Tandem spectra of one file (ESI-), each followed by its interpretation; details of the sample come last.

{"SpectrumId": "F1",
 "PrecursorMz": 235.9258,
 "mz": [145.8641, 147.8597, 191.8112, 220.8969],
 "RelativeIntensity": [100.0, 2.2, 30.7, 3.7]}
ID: Reads as inorganic or metal-containing ion. Confidence 0.65. Observed at 8.2 min. CE 35.

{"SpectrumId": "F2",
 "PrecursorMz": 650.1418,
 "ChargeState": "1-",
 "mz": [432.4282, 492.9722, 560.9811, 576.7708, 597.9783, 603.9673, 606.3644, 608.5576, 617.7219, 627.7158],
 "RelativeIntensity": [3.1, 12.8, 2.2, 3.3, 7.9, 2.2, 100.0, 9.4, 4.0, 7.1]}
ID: Reads as inorganic or metal-containing ion. Confidence 0.65. Observed at 8.3 min. CE 35.

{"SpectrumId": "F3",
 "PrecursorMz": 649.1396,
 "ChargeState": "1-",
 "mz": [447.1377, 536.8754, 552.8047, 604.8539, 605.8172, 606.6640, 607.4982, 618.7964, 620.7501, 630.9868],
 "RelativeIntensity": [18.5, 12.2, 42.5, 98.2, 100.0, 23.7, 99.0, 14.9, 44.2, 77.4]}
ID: Reads as inorganic or metal-containing ion. Confidence 0.65. Observed at 8.3 min. CE 35.

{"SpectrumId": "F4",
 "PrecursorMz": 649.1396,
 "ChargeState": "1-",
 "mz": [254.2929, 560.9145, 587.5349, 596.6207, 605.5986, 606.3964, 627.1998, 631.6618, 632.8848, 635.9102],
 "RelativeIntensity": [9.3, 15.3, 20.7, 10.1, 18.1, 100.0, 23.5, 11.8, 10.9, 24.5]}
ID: Reads as inorganic or metal-containing ion. Confidence 0.65. Observed at 8.3 min. CE 35.

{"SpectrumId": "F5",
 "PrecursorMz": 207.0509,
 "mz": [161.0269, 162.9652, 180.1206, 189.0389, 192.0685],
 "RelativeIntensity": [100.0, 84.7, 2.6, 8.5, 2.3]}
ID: Tentative composition C7H11O7-. Much of the strong signal is not assigned to this ion. The spectrum may be mixed. Observed at 8.4 min. CE 35.

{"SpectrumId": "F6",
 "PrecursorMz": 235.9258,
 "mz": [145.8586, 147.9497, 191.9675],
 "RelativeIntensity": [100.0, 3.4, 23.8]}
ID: Reads as inorganic or metal-containing ion. Confidence 0.65. Observed at 8.6 min. CE 35.

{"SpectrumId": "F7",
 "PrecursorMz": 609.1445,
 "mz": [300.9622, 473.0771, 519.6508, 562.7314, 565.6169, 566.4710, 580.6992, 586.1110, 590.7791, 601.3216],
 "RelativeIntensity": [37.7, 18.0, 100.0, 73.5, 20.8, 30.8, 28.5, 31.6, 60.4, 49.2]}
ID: Tentative composition C27H29O16-. A better scan would help confirm this. Much of the strong signal is not assigned to this ion. Observed at 8.6 min. CE 35.

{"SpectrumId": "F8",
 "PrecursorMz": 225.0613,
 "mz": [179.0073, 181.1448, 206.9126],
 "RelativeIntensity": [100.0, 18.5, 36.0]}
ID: Tentative composition C7H13O8-. Another ion of the same compound would help confirm this. Much of the strong signal is not assigned to this ion. Observed at 8.6 min. CE 35.

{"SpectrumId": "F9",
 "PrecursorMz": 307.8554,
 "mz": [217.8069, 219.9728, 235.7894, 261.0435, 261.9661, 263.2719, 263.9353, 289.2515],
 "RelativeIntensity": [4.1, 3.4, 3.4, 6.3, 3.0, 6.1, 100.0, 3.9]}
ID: Reads as inorganic or metal-containing ion. Confidence 0.65. Observed at 8.6 min. CE 35.

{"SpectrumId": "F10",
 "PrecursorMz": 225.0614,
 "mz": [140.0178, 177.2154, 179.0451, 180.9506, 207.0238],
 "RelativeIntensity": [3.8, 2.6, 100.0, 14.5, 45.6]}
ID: Tentative composition C7H13O8-. Another ion of the same compound would help confirm this. Much of the strong signal is not assigned to this ion. The spectrum may be mixed. Observed at 8.7 min. CE 35.

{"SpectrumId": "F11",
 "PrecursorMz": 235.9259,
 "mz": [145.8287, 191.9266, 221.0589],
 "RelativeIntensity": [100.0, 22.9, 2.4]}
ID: Reads as inorganic or metal-containing ion. Confidence 0.65. The spectrum may be mixed. Observed at 8.7 min. CE 35.

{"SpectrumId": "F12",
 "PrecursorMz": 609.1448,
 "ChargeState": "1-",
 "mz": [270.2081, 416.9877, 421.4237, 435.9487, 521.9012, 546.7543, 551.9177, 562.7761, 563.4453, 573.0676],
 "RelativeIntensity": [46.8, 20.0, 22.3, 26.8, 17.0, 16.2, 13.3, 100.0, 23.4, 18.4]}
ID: Tentative composition C27H29O16-. A better scan would help confirm this. Much of the strong signal is not assigned to this ion. Observed at 8.7 min. CE 35.

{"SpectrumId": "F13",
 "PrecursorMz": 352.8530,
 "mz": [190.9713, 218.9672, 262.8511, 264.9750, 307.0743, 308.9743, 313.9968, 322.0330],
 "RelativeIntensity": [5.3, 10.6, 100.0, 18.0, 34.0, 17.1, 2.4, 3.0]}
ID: Reads as inorganic or metal-containing ion. Confidence 0.65. Observed at 8.7 min. CE 35.

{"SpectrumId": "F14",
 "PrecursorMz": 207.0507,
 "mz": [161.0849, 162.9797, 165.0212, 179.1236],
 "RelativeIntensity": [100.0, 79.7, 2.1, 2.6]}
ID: Tentative composition C7H11O7-. A better scan would help confirm this. Much of the strong signal is not assigned to this ion. Observed at 8.8 min. CE 35.

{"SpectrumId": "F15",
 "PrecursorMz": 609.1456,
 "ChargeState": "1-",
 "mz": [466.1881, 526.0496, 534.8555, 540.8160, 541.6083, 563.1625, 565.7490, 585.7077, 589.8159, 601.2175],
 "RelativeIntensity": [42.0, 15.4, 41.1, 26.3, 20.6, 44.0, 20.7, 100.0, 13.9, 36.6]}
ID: Tentative composition C27H29O16-. Much of the strong signal is not assigned to this ion. Observed at 9.1 min. CE 35.

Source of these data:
Listed for the study as a whole: Petroselinum crispum, blank sample
Instrument: LTQ-FT (Thermo Fisher Scientific)
This injection: treatment: cultivation shelf grown, 34S labeled; tissue: shoot; organism: Petroselinum crispum; cultivar: Paramount
Study: LC-MS analysis of parsley
